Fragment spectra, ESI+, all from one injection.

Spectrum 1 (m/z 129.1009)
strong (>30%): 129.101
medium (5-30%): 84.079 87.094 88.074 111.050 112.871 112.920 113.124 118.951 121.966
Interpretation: The ion is C6H13N2O+. This scan alone may not settle the call. RT 14.6 min.

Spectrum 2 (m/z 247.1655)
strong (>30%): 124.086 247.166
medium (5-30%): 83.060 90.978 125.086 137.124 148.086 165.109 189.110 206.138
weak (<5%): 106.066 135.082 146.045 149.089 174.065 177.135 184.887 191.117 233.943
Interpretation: Tentative composition C12H19N6+. This scan alone may not settle the call. RT 14.6 min.
Annotated peaks: 247.166: precursor; 148.086: C8H10N3+; 124.086: C6H10N3+; 106.066: C7H8N+; 83.060: C4H7N2+

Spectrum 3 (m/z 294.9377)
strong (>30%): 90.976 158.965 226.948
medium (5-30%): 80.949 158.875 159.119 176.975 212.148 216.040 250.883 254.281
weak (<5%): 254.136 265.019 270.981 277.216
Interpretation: Reads as inorganic or metal-containing ion. RT 14.5 min.

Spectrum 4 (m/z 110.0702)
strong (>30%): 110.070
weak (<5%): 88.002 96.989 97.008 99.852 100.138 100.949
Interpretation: The ion is C5H8N3+. This scan alone may not settle the call. RT 14.6 min.

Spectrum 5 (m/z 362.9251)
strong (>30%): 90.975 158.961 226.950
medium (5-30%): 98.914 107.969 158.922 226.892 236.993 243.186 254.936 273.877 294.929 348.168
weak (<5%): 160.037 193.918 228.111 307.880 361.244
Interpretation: Reads as inorganic or metal-containing ion. RT 14.5 min.

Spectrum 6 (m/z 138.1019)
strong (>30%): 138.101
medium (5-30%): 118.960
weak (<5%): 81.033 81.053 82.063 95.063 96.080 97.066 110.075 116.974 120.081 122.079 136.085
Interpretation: The ion is C7H12N3+. This scan alone may not settle the call. RT 14.6 min.

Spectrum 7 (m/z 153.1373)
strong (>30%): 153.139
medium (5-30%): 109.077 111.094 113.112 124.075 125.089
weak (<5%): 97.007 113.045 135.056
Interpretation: Tentative composition C9H17N2+. This scan alone may not settle the call. RT 14.6 min.

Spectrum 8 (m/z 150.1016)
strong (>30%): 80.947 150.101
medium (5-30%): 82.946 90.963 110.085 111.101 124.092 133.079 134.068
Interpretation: Tentative composition C8H12N3+. This scan alone may not settle the call. RT 14.5 min.

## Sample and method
Mass spectrometer: maXis 4G
Study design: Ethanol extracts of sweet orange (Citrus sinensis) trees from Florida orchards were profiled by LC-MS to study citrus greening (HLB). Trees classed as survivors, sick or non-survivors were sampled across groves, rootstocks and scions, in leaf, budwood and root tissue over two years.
Run details: run type: blank
Title: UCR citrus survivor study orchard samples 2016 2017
